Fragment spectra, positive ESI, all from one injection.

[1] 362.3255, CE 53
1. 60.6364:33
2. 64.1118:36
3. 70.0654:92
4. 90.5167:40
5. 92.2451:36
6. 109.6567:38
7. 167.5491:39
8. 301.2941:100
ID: The ion is C20H44NO4+. This scan alone may not settle the call. Some main peaks are unassigned, so the spectrum may be mixed. Elutes at 266 s.

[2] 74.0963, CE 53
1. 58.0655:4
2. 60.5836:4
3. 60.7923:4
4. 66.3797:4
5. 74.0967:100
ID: The ion is C4H12N+. This scan alone may not settle the call. Elutes at 269 s.

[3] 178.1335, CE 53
1. 70.0653:4 "C4H8N+"
2. 91.9524:8
3. 108.0811:6 "C7H10N+"
4. 125.0157:5
5. 135.0925:7 "C8H11N2+"
6. 178.1344:100 "C10H16N3+ (precursor)"
ID: Ion formula probably C10H16N3+. Elutes at 270 s.
Chance of each structure for C10H15N3 [M+H]+: C=C(C)c1nc2c([nH]1)CN(C)CC2 0.12; 4-piperazin-1-ylaniline, Nc1ccc(N2CCNCC2)cc1 0.06; CC1=NN=C(C2=CCN(C)CC2)C1 0.04; not listed 0.78

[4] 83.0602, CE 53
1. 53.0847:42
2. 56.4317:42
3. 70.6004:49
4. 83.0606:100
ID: The ion is C4H7N2+. This scan alone may not settle the call. Some main peaks are unassigned, so the spectrum may be mixed. Elutes at 272 s.

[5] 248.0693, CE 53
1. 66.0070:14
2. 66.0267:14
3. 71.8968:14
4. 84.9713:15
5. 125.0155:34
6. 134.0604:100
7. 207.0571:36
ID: No annotation. Elutes at 273 s.

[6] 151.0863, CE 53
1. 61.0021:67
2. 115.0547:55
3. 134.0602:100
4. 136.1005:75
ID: The ion is C8H11N2O+. Elutes at 273 s.

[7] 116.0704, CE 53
1. 70.0655:100 "C4H8N+"
2. 71.0131:61 "C3H3O2+"
3. 75.8735:9
4. 88.0396:37 "C3H6NO2+"
5. 116.0708:17 "C5H10NO2+ (precursor)"
ID: Likely formula C5H9NO2 ([M+H]+, ion C5H10NO2+). Likely class: Carboxylic acids and derivatives. Elutes at 273 s.
Chance of each structure for C5H9NO2 [M+H]+: Proline, O=C(O)C1CCCN1 0.41; not listed 0.59

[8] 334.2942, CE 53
1. 70.0655:37 "C4H8N+"
2. 132.1024:22 "C6H14NO2+"
3. 150.8140:20
4. 172.8340:18
5. 181.0721:19
6. 272.2587:37 "C16H34NO2+"
7. 334.2959:100 "C18H40NO4+ (precursor)"
ID: Ion formula probably C18H40NO4+. Elutes at 273 s.
Chance of each structure: 9,18-dihydroxyoctadecanoic acid, O=C(O)CCCCCCCC(O)CCCCCCCCCO as [M+NH4]+ 0.07; 2-[2-[decyl-[2-(2-hydroxyethoxy)ethyl]amino]ethoxy]ethanol, CCCCCCCCCCN(CCOCCO)CCOCCO as [M+H]+ 0.03; not listed 0.90

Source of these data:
Source: Rattus norvegicus
Instrument: Thermo Q Exactive Orbitrap
Preparation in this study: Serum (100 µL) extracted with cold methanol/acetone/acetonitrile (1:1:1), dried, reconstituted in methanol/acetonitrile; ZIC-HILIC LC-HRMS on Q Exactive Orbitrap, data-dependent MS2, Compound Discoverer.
Sample: material: serum; time: 3 weeks treatment; treatment: vehicle (saline); health: control (group housed); chromatography: HILIC; SeQuant ZIC-HILIC (150 x 2.1mm,5um)
Data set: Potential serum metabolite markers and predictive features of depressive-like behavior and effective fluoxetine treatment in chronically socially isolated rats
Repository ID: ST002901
